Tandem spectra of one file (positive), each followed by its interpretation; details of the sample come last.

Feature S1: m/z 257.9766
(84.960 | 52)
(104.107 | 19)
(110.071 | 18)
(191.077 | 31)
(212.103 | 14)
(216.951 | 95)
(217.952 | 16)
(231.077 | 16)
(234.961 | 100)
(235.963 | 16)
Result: Reads as inorganic or metal-containing ion. RT = 0.2 min

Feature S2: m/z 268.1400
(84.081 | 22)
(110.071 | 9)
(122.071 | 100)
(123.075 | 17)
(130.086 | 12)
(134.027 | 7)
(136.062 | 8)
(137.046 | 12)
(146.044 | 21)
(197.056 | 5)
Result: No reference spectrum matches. No confident formula. Fragments with one fitting formula: 84.081 C5H10N+. Commonly read as 84.081 (lysine or pipecolate immonium), though other structures fit. RT = 0.3 min

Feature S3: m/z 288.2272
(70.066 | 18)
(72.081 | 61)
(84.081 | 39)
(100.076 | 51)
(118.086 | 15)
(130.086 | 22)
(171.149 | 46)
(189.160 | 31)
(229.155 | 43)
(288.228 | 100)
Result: Tentative composition C14H30N3O3+. RT = 0.3 min

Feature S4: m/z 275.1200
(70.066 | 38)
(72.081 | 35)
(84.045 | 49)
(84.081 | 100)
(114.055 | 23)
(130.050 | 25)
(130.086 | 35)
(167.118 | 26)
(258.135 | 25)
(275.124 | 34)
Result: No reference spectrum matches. No confident formula. Fragments with one fitting formula: 84.081 C5H10N+, 84.045 C4H6NO+, 70.066 C4H8N+. Commonly read as 84.081 (lysine or pipecolate immonium), 84.045 (glutamate or glutamine fragment), 70.066 (proline immonium), though other structures fit. RT = 0.3 min

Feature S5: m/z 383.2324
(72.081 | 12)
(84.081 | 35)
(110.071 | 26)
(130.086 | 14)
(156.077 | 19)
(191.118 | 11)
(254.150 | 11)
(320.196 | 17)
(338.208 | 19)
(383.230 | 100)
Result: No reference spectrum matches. No confident formula. Fragments with one fitting formula: 84.081 C5H10N+, 72.081 C4H10N+. Commonly read as 84.081 (lysine or pipecolate immonium), though other structures fit. RT = 0.4 min

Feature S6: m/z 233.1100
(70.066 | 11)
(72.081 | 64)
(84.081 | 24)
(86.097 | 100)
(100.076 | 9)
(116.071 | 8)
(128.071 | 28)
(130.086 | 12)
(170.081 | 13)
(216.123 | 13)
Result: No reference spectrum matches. No confident formula. Fragments with one fitting formula: 72.081 C4H10N+, 70.066 C4H8N+. RT = 0.4 min

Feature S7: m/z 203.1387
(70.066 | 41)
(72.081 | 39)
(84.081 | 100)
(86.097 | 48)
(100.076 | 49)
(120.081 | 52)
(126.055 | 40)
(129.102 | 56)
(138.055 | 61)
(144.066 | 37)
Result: C9H19N2O3+; most likely C9H18N2O3 as [M+H]+. No structure assigned. RT = 0.4 min

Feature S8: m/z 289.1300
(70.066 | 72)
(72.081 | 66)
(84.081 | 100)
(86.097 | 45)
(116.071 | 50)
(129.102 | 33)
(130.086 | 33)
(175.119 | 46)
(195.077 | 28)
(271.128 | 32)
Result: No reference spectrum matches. Candidate ion formulas, none certain: C14H17N4O3+ (score 0.27, explains 95%). Fragments with one fitting formula: 84.081 C5H10N+, 72.081 C4H10N+, 70.066 C4H8N+. Commonly read as 84.081 (lysine or pipecolate immonium), 70.066 (proline immonium), though other structures fit. RT = 0.4 min

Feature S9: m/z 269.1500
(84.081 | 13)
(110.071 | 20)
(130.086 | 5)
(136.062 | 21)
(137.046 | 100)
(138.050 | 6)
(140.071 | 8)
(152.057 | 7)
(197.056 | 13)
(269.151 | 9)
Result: Tentative composition C13H21N2O4+. This spectrum alone may not be enough to confirm it. RT = 0.4 min

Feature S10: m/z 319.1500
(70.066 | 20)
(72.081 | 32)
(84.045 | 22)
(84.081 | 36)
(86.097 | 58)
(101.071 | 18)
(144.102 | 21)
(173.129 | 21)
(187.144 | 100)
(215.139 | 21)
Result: C13H23N2O7+; most likely C13H22N2O7 as [M+H]+. No structure assigned. RT = 0.4 min

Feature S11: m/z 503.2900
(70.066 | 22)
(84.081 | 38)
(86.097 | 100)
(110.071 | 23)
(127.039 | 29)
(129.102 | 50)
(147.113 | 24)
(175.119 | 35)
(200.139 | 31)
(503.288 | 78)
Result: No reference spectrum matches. Candidate ion formulas, none certain: C23H43N4O6S+ (score 0.32, explains 100%). Fragments with one fitting formula: 86.097 C5H12N+, 84.081 C5H10N+, 70.066 C4H8N+. Commonly read as 86.097 (leucine or isoleucine immonium), 84.081 (lysine or pipecolate immonium), 70.066 (proline immonium), though other structures fit. RT = 0.4 min

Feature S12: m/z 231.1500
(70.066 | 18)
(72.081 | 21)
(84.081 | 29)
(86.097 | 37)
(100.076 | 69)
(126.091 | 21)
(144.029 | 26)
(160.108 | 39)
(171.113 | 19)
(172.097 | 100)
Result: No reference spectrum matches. No confident formula. Fragments with one fitting formula: 86.097 C5H12N+, 84.081 C5H10N+, 72.081 C4H10N+. Commonly read as 86.097 (leucine or isoleucine immonium), 84.081 (lysine or pipecolate immonium), though other structures fit. RT = 0.4 min

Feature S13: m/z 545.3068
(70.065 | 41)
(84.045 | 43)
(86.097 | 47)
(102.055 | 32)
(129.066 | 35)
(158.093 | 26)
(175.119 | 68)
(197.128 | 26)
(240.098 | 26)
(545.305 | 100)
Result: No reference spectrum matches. No confident formula. Fragments with one fitting formula: 86.097 C5H12N+, 84.045 C4H6NO+, 70.065 C4H8N+. Commonly read as 86.097 (leucine or isoleucine immonium), 84.045 (glutamate or glutamine fragment), 70.065 (proline immonium), though other structures fit. RT = 0.4 min

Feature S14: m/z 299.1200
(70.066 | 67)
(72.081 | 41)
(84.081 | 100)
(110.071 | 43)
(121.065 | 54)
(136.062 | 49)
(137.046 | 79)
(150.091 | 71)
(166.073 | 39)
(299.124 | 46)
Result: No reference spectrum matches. No confident formula. Fragments with one fitting formula: 84.081 C5H10N+, 72.081 C4H10N+, 70.066 C4H8N+. Commonly read as 84.081 (lysine or pipecolate immonium), 70.066 (proline immonium), though other structures fit. RT = 0.5 min

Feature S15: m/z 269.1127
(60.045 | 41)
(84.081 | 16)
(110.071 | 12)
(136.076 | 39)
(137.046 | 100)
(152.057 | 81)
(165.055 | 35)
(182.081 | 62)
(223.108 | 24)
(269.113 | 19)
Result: [M+H]+ of C12H16N2O5; a weak lead is Ser-Tyr, NC(CO)C(=O)NC(Cc1ccc(O)cc1)C(=O)O or something close to it. RT = 0.5 min.
Candidates for C12H16N2O5 [M+H]+, with the chance of each: Ser-Tyr, NC(CO)C(=O)NC(Cc1ccc(O)cc1)C(=O)O: 67% | none of these: 33%

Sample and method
Species: Mus musculus
Mass spectrometer: Q Exactive
Preparation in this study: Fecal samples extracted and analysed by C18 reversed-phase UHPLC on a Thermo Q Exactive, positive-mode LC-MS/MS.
Latitude and longitude as deposited: 42.06 N, 87.67 W
Treatment: sleep disruption
Strain: C57BL/6N
Medium: regular chow diet
Time: day 2 of sleep disruption
Method: C18 RP UHPLC, Q Exactive, positive mode
Material: feces
Project: ONR MouseStudy
MassIVE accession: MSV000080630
